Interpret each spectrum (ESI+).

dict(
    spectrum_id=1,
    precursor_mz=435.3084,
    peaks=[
    (85.0973, 0.076),
    (89.0578, 0.149),
    (97.0988, 0.086),
    (98.9841, 1.000),
    (109.0987, 0.071),
    (116.9950, 0.071),
    (129.1014, 0.063),
    (131.0686, 0.058, "C6H11O3+"),
    (133.1033, 0.088),
    (137.1304, 0.058),
    (138.1155, 0.083),
    (159.1195, 0.088),
    (177.0915, 0.086),
    (177.1664, 0.076),
    (210.1097, 0.071),
    (219.1432, 0.091),
    (233.1180, 0.086),
    (235.2464, 0.065),
    (267.1739, 0.098),
    (376.2839, 0.106),
    (377.1736, 0.058),
    (377.2637, 0.365),
    (396.2952, 0.091),
    (418.3366, 0.071),
    (433.2094, 0.108),
    (433.3181, 0.209),
    (433.4404, 0.063),
    (435.3082, 0.864, "precursor")
]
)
Best ion formula, uncertain: C24H44NaO5+. This ion alone may not settle the call. Eluted at 7.3 min.

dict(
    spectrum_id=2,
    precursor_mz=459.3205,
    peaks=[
    (85.1016, 0.057, "C6H13+"),
    (87.0429, 0.057, "C4H7O2+"),
    (89.0573, 0.259),
    (107.0702, 0.077, "C4H11O3+"),
    (117.0913, 0.062),
    (123.1154, 0.077, "C9H15+"),
    (133.0840, 0.265),
    (146.0931, 0.065),
    (165.0875, 0.072),
    (177.1117, 0.262),
    (179.1054, 0.063, "C11H15O2+"),
    (219.1202, 0.070),
    (221.1368, 0.096),
    (221.1866, 0.072),
    (223.1471, 0.060, "C17H19+"),
    (227.1336, 0.060),
    (240.2431, 0.075),
    (266.1704, 0.062),
    (283.2615, 1.000, "C18H35O2+"),
    (284.2414, 0.060),
    (284.2661, 0.154),
    (307.2625, 0.053, "C20H35O2+"),
    (409.3615, 0.082),
    (413.1337, 0.058),
    (423.3772, 0.057),
    (443.1497, 0.062),
    (456.4708, 0.060),
    (457.3501, 0.791)
]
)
Best ion formula, uncertain: C27H43N2O4+. A better scan would help confirm this. Eluted at 7.4 min.

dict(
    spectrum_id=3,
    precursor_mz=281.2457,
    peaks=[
    (81.0685, 0.164, "C6H9+"),
    (83.0840, 0.764, "C6H11+"),
    (95.0834, 0.209),
    (97.1000, 0.624, "C7H13+"),
    (105.0679, 0.135),
    (109.0991, 0.198),
    (111.1167, 0.419, "C8H15+"),
    (125.1312, 0.422, "C9H17+"),
    (133.1006, 0.171, "C10H13+"),
    (135.1136, 0.120),
    (139.1119, 0.117),
    (139.1464, 0.136, "C10H19+"),
    (147.1175, 0.203),
    (149.1312, 0.116, "C11H17+"),
    (151.1106, 0.211, "C10H15O+"),
    (163.1462, 0.160, "C12H19+"),
    (165.1237, 0.217),
    (175.1463, 0.195),
    (179.1414, 0.212, "C12H19O+"),
    (189.1648, 0.242),
    (197.1564, 0.145),
    (207.1721, 0.123, "C14H23O+ loss of C4H10O"),
    (221.2243, 0.158, "C16H29+ loss of C2H4O2"),
    (245.2249, 0.752, "C18H29+ loss of 2 H2O"),
    (246.2289, 0.212),
    (263.2337, 1.000, "C18H31O+ loss of H2O"),
    (264.2408, 0.300),
    (281.2462, 0.220, "precursor")
]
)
Ion C18H33O2+, likely [M+H]+ of C18H32O2; structure open. Likely class: Fatty Acyls. Eluted at 7.3 min.

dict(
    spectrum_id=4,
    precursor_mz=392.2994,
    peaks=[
    (107.0871, 0.092),
    (108.0878, 0.078),
    (113.0626, 0.073),
    (123.1139, 0.066),
    (131.0681, 0.040),
    (166.0865, 0.144),
    (182.1571, 0.090),
    (185.1312, 0.038),
    (199.2013, 0.090),
    (227.1979, 1.000, "C14H27O2+"),
    (228.2099, 0.132),
    (265.2269, 0.071),
    (292.2430, 0.052),
    (332.1912, 0.083),
    (347.2167, 0.040),
    (351.1558, 0.047),
    (353.1893, 0.045),
    (353.8374, 0.054),
    (375.2947, 0.078),
    (375.3290, 0.080),
    (376.3231, 0.042),
    (390.3089, 0.057)
]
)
Best ion formula, uncertain: C20H42NO6+. Eluted at 7.2 min.
Ranked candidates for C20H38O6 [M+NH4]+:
ascr#24, CC(CCCCCCCCCCCC(=O)O)OC1OC(C)C(O)CC1O, p=0.13
oscr#24, CC1OC(OCCCCCCCCCCCCCC(=O)O)C(O)CC1O, p=0.06
CCC(CC)COC(=O)CC(C)CCC(C)OC1OC(C)C(O)CC1O, p=0.06
CCC(CC)COC(=O)C(C)CCCC(C)OC1OC(C)C(O)CC1O, p=0.03
none of these, p=0.72

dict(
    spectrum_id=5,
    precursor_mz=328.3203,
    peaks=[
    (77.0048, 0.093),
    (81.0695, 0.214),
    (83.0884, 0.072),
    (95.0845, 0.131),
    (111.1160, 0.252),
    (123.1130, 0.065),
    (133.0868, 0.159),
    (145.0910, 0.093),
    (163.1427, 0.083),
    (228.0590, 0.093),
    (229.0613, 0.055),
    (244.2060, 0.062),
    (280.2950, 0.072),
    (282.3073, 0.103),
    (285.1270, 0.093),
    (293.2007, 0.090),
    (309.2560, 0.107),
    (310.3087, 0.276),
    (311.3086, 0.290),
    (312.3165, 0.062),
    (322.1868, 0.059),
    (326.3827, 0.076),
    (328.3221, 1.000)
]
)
Neutral losses: H2O to 310.3087. By mass alone: 111.1160 C8H15+, 95.0845 C7H11+, 81.0695 C6H9+. Eluted at 7.4 min.

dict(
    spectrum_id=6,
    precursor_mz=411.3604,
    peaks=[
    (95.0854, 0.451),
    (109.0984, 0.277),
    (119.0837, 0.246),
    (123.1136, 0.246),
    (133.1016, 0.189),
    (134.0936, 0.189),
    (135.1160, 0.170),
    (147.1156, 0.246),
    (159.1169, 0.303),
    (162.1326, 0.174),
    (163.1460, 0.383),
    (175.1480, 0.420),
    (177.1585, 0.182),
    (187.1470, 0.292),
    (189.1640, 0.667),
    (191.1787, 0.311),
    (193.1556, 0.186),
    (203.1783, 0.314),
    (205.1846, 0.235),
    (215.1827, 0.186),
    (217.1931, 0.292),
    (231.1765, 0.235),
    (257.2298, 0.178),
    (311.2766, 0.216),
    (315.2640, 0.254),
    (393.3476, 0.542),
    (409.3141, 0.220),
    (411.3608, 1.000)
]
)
Best ion formula, uncertain: C29H47O+. Eluted at 7.3 min.

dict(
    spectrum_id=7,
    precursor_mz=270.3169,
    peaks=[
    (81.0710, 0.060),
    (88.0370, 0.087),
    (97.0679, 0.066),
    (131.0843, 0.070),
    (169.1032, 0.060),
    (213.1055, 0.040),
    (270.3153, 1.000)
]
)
Best ion formula, uncertain: C18H40N+. A better scan would help confirm this. Eluted at 7.1 min.

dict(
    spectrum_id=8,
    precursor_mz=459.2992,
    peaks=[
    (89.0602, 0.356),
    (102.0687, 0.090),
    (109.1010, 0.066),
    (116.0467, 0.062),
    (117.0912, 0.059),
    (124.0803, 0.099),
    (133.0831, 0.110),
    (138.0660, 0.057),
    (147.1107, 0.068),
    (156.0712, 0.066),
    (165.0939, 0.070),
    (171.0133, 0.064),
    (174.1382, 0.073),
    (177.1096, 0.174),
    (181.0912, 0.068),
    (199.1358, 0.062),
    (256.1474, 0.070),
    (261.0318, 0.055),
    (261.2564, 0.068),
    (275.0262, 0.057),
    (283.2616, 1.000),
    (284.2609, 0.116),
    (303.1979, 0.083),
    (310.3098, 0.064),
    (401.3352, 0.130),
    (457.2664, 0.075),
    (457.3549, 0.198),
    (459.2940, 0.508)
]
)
By mass alone: 147.1107 C6H15N2O2+, 117.0912 C6H13O2+, 109.1010 C8H13+. Eluted at 7.4 min.

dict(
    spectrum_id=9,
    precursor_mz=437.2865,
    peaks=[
    (97.0986, 0.036),
    (98.9828, 0.429),
    (115.0688, 0.043),
    (127.1422, 0.044),
    (157.0974, 0.051),
    (165.0936, 0.041),
    (171.8516, 0.049),
    (213.1756, 0.060),
    (223.2072, 0.049),
    (227.1985, 0.092, "C14H27O2+"),
    (242.2863, 0.040),
    (267.1587, 0.036, "C15H23O4+"),
    (276.2336, 0.052),
    (310.2778, 0.035),
    (314.1691, 0.033),
    (317.2493, 0.095),
    (346.2138, 0.046),
    (361.3175, 0.036),
    (377.2636, 0.071, "C21H38NaO4+ loss of C2H4O2"),
    (378.2760, 0.087, "C23H38O4+•"),
    (379.3013, 0.025),
    (421.3389, 0.043),
    (435.3196, 0.105),
    (437.2829, 1.000, "precursor")
]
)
Best ion formula, uncertain: C23H42NaO6+. A better scan would help confirm this. Eluted at 7.3 min.

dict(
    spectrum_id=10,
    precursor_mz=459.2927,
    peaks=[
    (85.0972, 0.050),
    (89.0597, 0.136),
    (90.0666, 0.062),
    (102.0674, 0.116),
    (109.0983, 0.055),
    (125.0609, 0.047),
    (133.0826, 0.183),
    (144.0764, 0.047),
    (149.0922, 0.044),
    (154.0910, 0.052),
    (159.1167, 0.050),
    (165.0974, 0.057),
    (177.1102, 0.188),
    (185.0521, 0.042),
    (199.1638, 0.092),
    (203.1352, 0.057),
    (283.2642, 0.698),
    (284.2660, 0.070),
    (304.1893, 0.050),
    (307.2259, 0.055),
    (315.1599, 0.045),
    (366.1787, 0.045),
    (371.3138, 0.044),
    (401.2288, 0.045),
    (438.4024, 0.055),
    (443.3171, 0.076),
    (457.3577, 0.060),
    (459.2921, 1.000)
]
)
Best ion formula, uncertain: C24H43O8+. A better scan would help confirm this. Eluted at 7.4 min.

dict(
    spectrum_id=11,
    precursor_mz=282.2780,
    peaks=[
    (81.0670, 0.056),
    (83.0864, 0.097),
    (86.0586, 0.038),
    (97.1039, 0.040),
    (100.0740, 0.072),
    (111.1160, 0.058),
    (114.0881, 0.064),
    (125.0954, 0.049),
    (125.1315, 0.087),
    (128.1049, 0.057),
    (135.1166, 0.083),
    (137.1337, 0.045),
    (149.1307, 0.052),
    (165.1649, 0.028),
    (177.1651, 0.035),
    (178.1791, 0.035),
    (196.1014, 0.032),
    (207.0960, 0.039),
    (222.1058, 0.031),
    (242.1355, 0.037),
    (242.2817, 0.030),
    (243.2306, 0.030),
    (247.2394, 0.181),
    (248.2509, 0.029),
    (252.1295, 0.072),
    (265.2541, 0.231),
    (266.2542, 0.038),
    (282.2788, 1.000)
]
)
Composition C18H36NO+; not identified further. Eluted at 7.2 min.

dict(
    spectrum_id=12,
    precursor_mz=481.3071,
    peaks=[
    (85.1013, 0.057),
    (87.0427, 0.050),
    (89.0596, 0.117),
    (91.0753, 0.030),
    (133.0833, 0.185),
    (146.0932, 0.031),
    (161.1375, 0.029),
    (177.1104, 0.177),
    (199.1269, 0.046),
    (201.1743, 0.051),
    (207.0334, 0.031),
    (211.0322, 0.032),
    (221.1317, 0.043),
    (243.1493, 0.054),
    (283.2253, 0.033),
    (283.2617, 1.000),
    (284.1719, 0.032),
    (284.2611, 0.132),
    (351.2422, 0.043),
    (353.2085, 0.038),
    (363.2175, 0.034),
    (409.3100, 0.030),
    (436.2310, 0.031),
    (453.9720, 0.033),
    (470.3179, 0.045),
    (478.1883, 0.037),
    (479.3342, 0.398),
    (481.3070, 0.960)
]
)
By mass alone: 89.0596 C4H9O2+, 85.1013 C6H13+. Eluted at 7.4 min.

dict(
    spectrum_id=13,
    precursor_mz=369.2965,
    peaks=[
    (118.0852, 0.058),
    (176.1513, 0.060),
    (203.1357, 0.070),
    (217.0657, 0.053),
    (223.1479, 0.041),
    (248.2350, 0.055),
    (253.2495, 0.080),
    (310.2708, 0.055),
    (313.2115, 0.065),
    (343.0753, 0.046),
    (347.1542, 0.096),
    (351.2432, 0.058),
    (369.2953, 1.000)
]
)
Composition C20H42NaO4+; not identified further. This ion alone may not settle the call. Eluted at 7.4 min.

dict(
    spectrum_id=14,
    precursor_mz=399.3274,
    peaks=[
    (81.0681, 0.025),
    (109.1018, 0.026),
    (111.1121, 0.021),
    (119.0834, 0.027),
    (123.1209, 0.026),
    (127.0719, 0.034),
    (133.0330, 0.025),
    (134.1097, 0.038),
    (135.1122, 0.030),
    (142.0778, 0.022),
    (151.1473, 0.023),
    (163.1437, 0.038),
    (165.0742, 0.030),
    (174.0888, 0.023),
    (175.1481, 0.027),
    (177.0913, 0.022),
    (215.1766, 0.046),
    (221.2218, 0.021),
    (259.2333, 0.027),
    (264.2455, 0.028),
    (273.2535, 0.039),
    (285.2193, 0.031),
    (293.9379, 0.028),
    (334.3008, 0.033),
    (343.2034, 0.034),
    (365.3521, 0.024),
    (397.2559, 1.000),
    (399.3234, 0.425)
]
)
Best ion formula, uncertain: C27H43O2+. A better scan would help confirm this. Some main peaks are unassigned, so the spectrum may be mixed. Eluted at 7.2 min.

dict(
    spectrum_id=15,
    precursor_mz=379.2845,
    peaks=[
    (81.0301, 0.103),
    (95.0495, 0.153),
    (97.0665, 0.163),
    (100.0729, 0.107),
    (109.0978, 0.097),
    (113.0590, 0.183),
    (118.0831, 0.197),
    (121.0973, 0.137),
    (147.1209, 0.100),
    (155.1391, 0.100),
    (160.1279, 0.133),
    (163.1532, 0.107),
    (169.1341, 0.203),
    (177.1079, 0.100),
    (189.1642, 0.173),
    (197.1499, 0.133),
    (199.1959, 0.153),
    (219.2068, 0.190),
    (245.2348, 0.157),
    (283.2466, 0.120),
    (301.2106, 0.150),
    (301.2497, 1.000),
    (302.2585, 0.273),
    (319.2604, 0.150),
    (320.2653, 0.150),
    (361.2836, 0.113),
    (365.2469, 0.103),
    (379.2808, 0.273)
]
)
Best ion formula, uncertain: C23H39O4+. Eluted at 7.1 min.

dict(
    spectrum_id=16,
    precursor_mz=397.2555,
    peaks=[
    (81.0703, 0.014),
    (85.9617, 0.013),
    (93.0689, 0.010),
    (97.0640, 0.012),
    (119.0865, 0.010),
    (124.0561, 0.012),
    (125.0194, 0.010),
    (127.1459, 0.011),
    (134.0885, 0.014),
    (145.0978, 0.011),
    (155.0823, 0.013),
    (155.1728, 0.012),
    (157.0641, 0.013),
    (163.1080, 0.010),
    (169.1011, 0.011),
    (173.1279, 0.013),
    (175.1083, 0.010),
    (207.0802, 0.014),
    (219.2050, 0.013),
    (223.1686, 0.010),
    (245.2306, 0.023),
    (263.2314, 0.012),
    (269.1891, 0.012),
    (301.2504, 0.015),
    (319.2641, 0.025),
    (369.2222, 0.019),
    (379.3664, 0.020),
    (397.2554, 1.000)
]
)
Best ion formula, uncertain: C20H38NaO6+. This ion alone may not settle the call. Eluted at 7.2 min.

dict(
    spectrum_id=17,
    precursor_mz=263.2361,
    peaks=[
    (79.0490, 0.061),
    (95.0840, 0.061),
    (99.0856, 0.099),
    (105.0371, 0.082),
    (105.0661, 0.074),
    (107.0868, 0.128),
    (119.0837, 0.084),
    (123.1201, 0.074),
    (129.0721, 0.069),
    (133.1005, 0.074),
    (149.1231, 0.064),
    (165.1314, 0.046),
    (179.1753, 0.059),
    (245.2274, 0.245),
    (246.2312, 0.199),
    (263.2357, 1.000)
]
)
Best ion formula, uncertain: C18H31O+. Eluted at 7.3 min.

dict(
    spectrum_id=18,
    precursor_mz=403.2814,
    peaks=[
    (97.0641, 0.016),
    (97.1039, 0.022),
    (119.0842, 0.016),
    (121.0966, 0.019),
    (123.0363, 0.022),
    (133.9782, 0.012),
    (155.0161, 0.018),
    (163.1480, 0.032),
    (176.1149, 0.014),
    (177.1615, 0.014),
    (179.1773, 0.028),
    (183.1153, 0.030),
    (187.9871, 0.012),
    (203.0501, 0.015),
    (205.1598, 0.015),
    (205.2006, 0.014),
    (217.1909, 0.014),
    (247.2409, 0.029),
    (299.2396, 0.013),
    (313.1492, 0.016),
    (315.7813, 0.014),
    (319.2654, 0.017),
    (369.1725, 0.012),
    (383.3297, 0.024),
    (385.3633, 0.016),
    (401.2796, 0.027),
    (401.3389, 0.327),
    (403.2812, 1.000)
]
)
Best ion formula, uncertain: C23H40NaO4+. This ion alone may not settle the call. Eluted at 7.4 min.

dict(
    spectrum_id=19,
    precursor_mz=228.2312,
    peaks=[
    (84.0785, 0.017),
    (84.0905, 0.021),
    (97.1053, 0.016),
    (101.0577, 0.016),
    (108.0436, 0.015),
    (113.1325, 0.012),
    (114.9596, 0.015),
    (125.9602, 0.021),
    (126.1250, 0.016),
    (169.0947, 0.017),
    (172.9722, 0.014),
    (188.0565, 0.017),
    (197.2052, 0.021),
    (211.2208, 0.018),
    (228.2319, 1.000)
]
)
Composition C14H30NO+; not identified further. A better scan would help confirm this. Eluted at 7.2 min.

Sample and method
Sample origin: Homo sapiens
MS platform: maXis
Study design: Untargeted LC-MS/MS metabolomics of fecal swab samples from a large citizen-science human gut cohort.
Clinical group: healthy
Extract: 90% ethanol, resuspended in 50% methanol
Material: feces
Title: AmericanGut3K dataset
Tags: Fecal
